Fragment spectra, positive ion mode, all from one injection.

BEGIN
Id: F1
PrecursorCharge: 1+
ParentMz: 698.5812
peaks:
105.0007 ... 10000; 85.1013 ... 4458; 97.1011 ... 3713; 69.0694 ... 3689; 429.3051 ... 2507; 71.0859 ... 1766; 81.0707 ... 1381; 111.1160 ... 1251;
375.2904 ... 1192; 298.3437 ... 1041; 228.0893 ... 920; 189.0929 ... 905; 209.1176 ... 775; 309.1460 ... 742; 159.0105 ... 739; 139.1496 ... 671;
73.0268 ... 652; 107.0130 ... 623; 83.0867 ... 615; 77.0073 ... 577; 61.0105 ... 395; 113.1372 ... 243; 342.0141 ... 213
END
By mass alone: 111.1160 C8H15+, 97.1011 C7H13+, 85.1013 C6H13+, 81.0707 C6H9+, 71.0859 C5H11+, 69.0694 C5H9+. Retention time: 559 s.

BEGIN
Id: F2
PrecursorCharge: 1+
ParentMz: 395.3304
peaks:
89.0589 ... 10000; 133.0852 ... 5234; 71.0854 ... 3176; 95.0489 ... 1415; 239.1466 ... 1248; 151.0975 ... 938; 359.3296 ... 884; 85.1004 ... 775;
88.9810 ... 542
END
By mass alone: 89.0589 C4H9O2+, 85.1004 C6H13+, 71.0854 C5H11+. Commonly read as 89.0589 (polyethylene glycol unit), though other structures fit. Retention time: 638 s.

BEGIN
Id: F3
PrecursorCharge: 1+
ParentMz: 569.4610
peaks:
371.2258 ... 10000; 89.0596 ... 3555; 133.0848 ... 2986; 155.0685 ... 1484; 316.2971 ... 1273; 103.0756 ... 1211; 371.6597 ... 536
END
By mass alone: 103.0756 C5H11O2+, 89.0596 C4H9O2+. Commonly read as 89.0596 (polyethylene glycol unit), though other structures fit. Retention time: 649 s.

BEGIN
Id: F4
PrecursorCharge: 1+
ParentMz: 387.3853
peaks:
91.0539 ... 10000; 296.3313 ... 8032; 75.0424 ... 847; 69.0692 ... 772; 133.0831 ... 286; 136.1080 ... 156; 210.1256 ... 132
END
By mass alone: 91.0539 C7H7+, 69.0692 C5H9+. Commonly read as 91.0539 (benzyl or tropylium), though other structures fit. Retention time: 708 s.

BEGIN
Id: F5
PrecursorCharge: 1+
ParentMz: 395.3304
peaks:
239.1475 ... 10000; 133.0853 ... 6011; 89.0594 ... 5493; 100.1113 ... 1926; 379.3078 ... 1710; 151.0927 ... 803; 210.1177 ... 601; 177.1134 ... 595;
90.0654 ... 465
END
By mass alone: 100.1113 C6H14N+, 89.0594 C4H9O2+. Commonly read as 89.0594 (polyethylene glycol unit), though other structures fit. Retention time: 710 s.

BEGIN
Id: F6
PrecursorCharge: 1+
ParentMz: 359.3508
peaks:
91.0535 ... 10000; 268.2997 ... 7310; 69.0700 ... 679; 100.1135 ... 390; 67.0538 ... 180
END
By mass alone: 91.0535 C7H7+, 69.0700 C5H9+. Commonly read as 91.0535 (benzyl or tropylium), though other structures fit. Retention time: 725 s.

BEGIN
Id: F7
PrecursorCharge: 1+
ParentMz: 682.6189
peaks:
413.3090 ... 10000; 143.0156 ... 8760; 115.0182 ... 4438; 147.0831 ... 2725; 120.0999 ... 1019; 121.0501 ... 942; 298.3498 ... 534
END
Candidate ion formulas, none certain: C42H84NO3S+ (78% of fragment height). Retention time: 727 s.

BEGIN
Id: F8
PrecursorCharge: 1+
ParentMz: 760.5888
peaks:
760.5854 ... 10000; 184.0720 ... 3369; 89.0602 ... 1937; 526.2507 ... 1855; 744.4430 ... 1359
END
C42H83NO8P+; most likely C42H82NO8P as [M+H]+. No structure assigned. Estimated probability 0.80. Retention time: 752 s.
Fragment ions: 184.0720 = C5H15NO4P+; 760.5854 = precursor

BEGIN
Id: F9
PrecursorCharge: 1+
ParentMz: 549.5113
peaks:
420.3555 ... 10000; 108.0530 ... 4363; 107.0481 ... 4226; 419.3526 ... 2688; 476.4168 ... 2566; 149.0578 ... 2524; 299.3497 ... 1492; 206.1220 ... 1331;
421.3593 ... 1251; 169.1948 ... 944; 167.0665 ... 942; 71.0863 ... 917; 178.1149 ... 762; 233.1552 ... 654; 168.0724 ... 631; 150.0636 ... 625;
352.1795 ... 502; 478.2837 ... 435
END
By mass alone: 169.1948 C12H25+, 71.0863 C5H11+. Retention time: 803 s.

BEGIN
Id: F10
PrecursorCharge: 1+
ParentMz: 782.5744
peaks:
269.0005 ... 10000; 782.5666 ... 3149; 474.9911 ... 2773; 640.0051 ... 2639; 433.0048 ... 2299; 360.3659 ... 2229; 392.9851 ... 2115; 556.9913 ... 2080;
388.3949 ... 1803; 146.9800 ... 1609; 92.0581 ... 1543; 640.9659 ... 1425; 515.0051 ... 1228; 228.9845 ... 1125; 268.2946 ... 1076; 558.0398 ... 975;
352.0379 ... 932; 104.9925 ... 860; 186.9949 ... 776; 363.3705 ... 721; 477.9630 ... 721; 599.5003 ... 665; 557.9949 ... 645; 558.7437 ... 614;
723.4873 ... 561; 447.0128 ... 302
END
Ion formula probably C42H82NNaO8P+. Another ion of the same compound would help confirm this. Retention time: 822 s.

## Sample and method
MS platform: 6560 Q-TOF LC/MS
Study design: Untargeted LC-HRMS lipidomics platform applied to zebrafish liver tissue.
Run type: pooled QC
Data set: Lipidomics of zebrafish liver tissues
